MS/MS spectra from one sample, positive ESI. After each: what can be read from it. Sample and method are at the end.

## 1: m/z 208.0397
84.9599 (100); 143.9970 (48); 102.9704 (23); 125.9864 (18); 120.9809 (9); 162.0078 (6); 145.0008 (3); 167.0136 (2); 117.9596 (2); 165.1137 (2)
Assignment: Likely calcium adduct ion: CaC7H10N3O2+. RT = 4.8 min

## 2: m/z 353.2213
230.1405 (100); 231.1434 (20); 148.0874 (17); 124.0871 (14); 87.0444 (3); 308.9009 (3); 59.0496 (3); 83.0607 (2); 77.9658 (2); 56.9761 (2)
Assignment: Likely magnesium adduct ion: MgC13H35N3O4S+. A better scan would help confirm this. RT = 4.9 min

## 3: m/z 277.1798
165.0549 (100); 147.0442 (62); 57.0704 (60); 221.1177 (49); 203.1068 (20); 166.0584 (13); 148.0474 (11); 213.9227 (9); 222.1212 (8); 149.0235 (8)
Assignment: Likely 3,5-Di-tert-butyl-4-hydroxycinnamic acid, (E)-, CC(C)(C)c1cc(C=CC(=O)O)cc(C(C)(C)C)c1O (C17H24O3, [M+H]+). Class: Cinnamic acids and derivatives. RT = 5.0 min.
Annotated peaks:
  221.1177 C13H17O3+ (C4H8 lost)
  203.1068 C13H15O2+ (C4H10O lost)
  165.0549 C9H9O3+
  149.0235 C8H5O3+
  147.0442 C9H7O2+ coumaroyl acylium
  57.0704 C4H9+
Candidates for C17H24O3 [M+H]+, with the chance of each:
  3,5-Di-tert-butyl-4-hydroxycinnamic acid, (E)-, CC(C)(C)c1cc(C=CC(=O)O)cc(C(C)(C)C)c1O, p=71%
  6,8-ditert-butyl-2-hydroxy-2,3-dihydrochromen-4-one, CC(C)(C)c1cc2c(c(C(C)(C)C)c1)OC(O)CC2=O, p=4%
  something else, p=25%

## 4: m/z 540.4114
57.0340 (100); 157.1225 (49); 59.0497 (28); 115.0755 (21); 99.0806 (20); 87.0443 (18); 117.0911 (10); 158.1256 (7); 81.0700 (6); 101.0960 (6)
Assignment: Ion C27H58NO9+, likely [M+NH4]+ of C27H54O9; structure open. Class: Organooxygen compounds. RT = 5.0 min.
Annotated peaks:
  157.1225 C9H17O2+
  117.0911 C6H13O2+
  115.0755 C6H11O2+
  101.0960 C6H13O+
  99.0806 C6H11O+
  87.0443 C4H7O2+
  81.0700 C6H9+
  59.0497 C3H7O+
  57.0340 C3H5O+
Candidates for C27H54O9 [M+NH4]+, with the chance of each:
  C=CCOCC(C)OCC(C)OCC(C)OCC(C)OCC(C)OCC(C)OCC(C)OCC(C)O (in silico), p=19%
  C=CCOC(C)COC(C)COC(C)COC(C)COC(C)COC(C)COC(C)COC(C)CO (in silico), p=3%
  something else, p=78%

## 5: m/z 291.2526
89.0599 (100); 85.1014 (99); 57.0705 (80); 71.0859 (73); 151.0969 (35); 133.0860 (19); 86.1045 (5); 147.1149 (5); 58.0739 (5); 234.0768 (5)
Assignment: [M+H]+ of C16H34O4; a weak lead is 2-[2-(2-decoxyethoxy)ethoxy]ethanol, CCCCCCCCCCOCCOCCOCCO or something close to it. RT = 5.0 min.
Annotated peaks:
  151.0969 C6H15O4+
  85.1014 C6H13+
  71.0859 C5H11+
  57.0705 C4H9+
Candidates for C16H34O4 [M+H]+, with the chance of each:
  2-[2-(2-decoxyethoxy)ethoxy]ethanol, CCCCCCCCCCOCCOCCOCCO, p=53%
  2-[2-(2-decan-2-yloxyethoxy)ethoxy]ethanol, CCCCCCCCC(C)OCCOCCOCCO, p=4%
  something else, p=43%

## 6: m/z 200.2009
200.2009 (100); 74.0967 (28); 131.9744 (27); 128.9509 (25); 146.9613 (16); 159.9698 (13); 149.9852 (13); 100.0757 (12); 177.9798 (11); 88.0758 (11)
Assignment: Ion C12H26NO+, likely [M+H]+ of C12H25NO; structure open. RT = 5.0 min

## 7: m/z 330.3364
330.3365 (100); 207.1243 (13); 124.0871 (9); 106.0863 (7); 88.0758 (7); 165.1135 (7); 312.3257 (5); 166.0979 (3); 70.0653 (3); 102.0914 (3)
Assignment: The ion is C20H44NO2+. RT = 5.1 min

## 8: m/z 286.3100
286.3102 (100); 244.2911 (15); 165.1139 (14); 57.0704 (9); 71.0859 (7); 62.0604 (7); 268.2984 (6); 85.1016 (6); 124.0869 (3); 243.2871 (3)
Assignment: Losses from the precursor: H2O to 268.2984. RT = 5.1 min

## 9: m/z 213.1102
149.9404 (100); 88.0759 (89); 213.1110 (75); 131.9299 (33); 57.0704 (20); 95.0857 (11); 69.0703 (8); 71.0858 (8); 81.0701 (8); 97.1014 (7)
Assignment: Likely inorganic or metal-containing ion. A better scan would help confirm this. RT = 5.1 min

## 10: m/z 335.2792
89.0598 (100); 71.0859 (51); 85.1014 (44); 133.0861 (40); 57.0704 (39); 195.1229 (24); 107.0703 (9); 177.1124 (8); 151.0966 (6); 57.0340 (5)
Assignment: [M+H]+ of C18H38O5; a weak lead is 2-[2-[2-(2-decoxyethoxy)ethoxy]ethoxy]ethanol, CCCCCCCCCCOCCOCCOCCOCCO or something close to it. Class: Organooxygen compounds. RT = 5.1 min.
Annotated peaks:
  195.1229 C8H19O5+
  151.0966 C6H15O4+
  107.0703 C4H11O3+
  85.1014 C6H13+
  71.0859 C5H11+
  57.0704 C4H9+
  57.0340 C3H5O+
Candidates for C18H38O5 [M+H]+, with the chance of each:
  2-[2-[2-(2-decoxyethoxy)ethoxy]ethoxy]ethanol, CCCCCCCCCCOCCOCCOCCOCCO, p=69%
  something else, p=31%

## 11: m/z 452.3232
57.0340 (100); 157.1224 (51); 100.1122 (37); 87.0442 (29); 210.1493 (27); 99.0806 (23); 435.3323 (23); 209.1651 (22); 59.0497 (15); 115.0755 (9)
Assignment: Tentative formulas, best first: C22H46NO8+ (77% of fragment height). RT = 5.1 min

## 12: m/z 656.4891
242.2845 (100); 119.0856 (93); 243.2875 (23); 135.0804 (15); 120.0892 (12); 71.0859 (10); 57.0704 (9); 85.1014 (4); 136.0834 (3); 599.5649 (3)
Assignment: No annotation. RT = 5.1 min

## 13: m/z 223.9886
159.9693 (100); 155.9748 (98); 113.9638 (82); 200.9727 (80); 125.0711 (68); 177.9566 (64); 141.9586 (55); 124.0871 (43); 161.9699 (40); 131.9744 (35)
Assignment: Likely inorganic or metal-containing ion. RT = 5.1 min

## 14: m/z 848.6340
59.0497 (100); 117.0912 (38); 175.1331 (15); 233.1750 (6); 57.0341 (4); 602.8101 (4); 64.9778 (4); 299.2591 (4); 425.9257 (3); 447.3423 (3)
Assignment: Likely CC(O)COC(C)COC(C)COC(C)COC(C)COC(C)COC(C)COC(C)COC(C)COC(C)COC(C)COC(C)COC(C)COC(C)CO (C42H86O15, [M+NH4]+). Class: Organooxygen compounds. A better scan would help confirm this. RT = 5.2 min.
Annotated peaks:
  233.1750 C12H25O4+
  175.1331 C9H19O3+
  117.0912 C6H13O2+
  59.0497 C3H7O+
  57.0341 C3H5O+
Candidates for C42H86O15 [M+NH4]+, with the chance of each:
  CC(O)COC(C)COC(C)COC(C)COC(C)COC(C)COC(C)COC(C)COC(C)COC(C)COC(C)COC(C)COC(C)COC(C)CO, p=74%
  something else, p=26%

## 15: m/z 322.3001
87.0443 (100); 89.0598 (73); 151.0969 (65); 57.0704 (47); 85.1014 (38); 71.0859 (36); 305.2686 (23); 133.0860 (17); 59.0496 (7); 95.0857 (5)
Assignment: No annotation. RT = 5.2 min

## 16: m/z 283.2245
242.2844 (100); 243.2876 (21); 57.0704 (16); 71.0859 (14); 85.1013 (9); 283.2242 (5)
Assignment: No annotation. RT = 5.2 min

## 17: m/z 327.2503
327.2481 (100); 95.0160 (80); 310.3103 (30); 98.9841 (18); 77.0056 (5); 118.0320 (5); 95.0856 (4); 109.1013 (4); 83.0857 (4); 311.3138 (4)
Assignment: The ion is C17H36NaO4+. Another ion of the same compound would help confirm this. RT = 5.2 min

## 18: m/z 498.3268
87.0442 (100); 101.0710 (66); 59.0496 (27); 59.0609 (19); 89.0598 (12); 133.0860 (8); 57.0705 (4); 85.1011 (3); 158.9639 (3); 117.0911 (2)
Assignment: Unassigned. RT = 5.2 min

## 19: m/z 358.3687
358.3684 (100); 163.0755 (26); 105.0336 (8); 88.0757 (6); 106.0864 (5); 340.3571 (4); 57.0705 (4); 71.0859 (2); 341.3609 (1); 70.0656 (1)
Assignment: The ion is C22H48NO2+. RT = 5.2 min

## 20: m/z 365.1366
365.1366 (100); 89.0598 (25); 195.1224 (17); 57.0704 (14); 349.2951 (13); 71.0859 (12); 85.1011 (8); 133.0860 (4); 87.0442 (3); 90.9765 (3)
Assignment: [M+Na]+ of C20H22O5; a weak lead is Di(propylene glycol) dibenzoate, CC(COCC(C)OC(=O)c1ccccc1)OC(=O)c1ccccc1 or something close to it. RT = 5.2 min.
Annotated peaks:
  365.1366 C20H22NaO5+ precursor
  87.0442 C4H7O2+
  85.1011 C6H13+
  71.0859 C5H11+
  57.0704 C4H9+
Candidates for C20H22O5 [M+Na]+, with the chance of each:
  Di(propylene glycol) dibenzoate, CC(COCC(C)OC(=O)c1ccccc1)OC(=O)c1ccccc1, p=12%
  3-(3-benzoyloxypropoxy)propyl benzoate, O=C(OCCCOCCCOC(=O)c1ccccc1)c1ccccc1, p=5%
  something else, p=83%

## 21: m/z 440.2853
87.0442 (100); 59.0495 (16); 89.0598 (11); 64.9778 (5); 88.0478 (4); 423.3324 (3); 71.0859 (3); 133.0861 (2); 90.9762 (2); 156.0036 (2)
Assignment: Not annotated. RT = 5.2 min

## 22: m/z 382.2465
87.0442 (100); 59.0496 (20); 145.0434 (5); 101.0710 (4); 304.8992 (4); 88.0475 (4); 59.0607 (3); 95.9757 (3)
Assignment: Unknown. RT = 5.3 min

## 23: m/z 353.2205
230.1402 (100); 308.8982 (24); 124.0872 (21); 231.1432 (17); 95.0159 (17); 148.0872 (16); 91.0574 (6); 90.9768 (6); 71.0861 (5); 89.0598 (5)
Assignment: Likely magnesium adduct ion: MgC13H35N3O4S+. RT = 5.3 min

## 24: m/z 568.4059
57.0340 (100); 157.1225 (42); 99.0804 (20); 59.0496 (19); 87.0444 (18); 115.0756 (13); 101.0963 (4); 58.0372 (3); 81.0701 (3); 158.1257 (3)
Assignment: Ion C28H58NO10+, likely [M+NH4]+ of C28H54O10; structure open. RT = 5.3 min.
Annotated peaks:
  157.1225 C9H17O2+
  115.0756 C6H11O2+
  99.0804 C6H11O+
  87.0444 C4H7O2+
  59.0496 C3H7O+
  57.0340 C3H5O+

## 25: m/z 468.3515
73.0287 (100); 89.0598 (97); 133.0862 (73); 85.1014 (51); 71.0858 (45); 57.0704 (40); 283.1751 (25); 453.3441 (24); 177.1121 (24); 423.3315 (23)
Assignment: Ion C23H50NO8+, likely [M+NH4]+ of C23H46O8; structure open. RT = 5.3 min.
Annotated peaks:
  423.3315 C22H47O7+ (CH3NO lost)
  283.1751 C12H27O7+
  177.1121 C8H17O4+
  133.0862 C6H13O3+
  89.0598 C4H9O2+
  85.1014 C6H13+
  73.0287 C3H5O2+
  71.0858 C5H11+
  57.0704 C4H9+
Candidates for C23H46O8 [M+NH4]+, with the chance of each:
  CCCCCCCCCCOCCOCCOCCOCCOCCOCCOC=O (in silico), p=19%
  something else, p=81%

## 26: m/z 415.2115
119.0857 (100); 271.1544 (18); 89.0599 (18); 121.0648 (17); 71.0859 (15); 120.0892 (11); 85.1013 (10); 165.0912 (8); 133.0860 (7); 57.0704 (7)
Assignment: Tentative composition C24H31O6+. RT = 5.3 min.
Annotated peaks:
  271.1544 C14H23O5+
  165.0912 C10H13O2+
  121.0648 C8H9O+
  119.0857 C9H11+
  85.1013 C6H13+
  71.0859 C5H11+
  57.0704 C4H9+
Candidates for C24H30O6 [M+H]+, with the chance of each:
  Austinoneol, C=C1C2(C)CC3=C(C)C4(C=CC(=O)OC4(C)C)CCC3(C)C1(C(=O)OC)C(=O)C2O, p=13%
  something else, p=87%

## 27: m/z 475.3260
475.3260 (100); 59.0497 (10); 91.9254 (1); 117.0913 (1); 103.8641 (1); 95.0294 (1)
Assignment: Tentative composition C24H44N4NaO4+. Another ion of the same compound would help confirm this. RT = 5.4 min.
Annotated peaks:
  475.3260 C24H44N4NaO4+ precursor
  117.0913 C6H13O2+
  59.0497 C3H7O+

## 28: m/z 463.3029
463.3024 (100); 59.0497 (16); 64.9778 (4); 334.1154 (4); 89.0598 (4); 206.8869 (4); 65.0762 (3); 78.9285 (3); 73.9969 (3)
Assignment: The ion is C25H44NaO6+. Another ion of the same compound would help confirm this. RT = 5.4 min

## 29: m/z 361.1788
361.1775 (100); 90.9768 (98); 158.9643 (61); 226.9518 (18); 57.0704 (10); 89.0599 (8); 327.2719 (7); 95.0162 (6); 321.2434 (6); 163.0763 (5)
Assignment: Unknown. RT = 5.4 min

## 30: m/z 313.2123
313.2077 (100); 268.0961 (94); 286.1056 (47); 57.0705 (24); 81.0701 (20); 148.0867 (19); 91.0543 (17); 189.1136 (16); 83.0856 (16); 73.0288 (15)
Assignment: Unknown. RT = 5.4 min

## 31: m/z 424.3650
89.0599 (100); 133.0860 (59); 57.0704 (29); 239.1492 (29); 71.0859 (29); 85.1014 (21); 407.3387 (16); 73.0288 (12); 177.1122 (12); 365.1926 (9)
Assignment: [M+NH4]+ of C22H46O6; a weak lead is Laureth-5, CCCCCCCCCCCCOCCOCCOCCOCCOCCO or something close to it. Class: Organooxygen compounds. RT = 5.4 min.
Annotated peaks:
  407.3387 C22H47O6+ (NH3 lost)
  239.1492 C10H23O6+
  85.1014 C6H13+
  73.0288 C3H5O2+
  71.0859 C5H11+
  57.0704 C4H9+
Candidates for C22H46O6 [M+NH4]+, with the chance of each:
  Laureth-5, CCCCCCCCCCCCOCCOCCOCCOCCOCCO, p=68%
  CCCCCC(C)CCCCCOCCOCCOCCOCCOCCO, p=7%
  CCCCCCCCC(C)CCOCCOCCOCCOCCOCCO, p=6%
  CCCCCCC(C)CCCCOCCOCCOCCOCCOCCO, p=3%
  something else, p=16%

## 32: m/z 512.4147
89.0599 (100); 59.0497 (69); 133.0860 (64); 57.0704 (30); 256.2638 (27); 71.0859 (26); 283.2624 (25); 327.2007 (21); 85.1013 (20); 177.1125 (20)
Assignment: Tentative composition C26H58NO8+. A better scan would help confirm this. RT = 5.4 min.
Annotated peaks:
  327.2007 C14H31O8+
  256.2638 C16H34NO+
  177.1125 C8H17O4+
  133.0860 C6H13O3+
  89.0599 C4H9O2+
  85.1013 C6H13+
  71.0859 C5H11+
  59.0497 C3H7O+
  57.0704 C4H9+

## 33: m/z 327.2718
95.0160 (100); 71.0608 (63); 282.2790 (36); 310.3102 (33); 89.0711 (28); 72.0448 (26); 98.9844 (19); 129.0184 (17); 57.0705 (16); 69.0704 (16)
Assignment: Unknown. RT = 5.4 min

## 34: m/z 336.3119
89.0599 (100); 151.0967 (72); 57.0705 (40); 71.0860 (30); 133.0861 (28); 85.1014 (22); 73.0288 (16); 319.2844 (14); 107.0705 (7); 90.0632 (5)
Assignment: Likely Triethylene Glycol Monododecyl Ether, CCCCCCCCCCCCOCCOCCOCCO or a close isomer (C18H38O4, [M+NH4]+). Class: Organooxygen compounds. RT = 5.4 min.
Annotated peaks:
  319.2844 C18H39O4+ (NH3 lost)
  151.0967 C6H15O4+
  107.0705 C4H11O3+
  85.1014 C6H13+
  73.0288 C3H5O2+
  71.0860 C5H11+
  57.0705 C4H9+
Candidates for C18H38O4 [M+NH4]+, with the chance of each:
  Triethylene Glycol Monododecyl Ether, CCCCCCCCCCCCOCCOCCOCCO, p=79%
  2-[2-[2-(10-methylundecoxy)ethoxy]ethoxy]ethanol, CC(C)CCCCCCCCCOCCOCCOCCO, p=3%
  something else, p=18%

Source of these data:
Mass spectrometer: Q Exactive
Run type: blank
Method: C18 RP UHPLC, positive LC-MS/MS, Q Exactive
Project: Kulomo-related molecule 94NPD1
Accession: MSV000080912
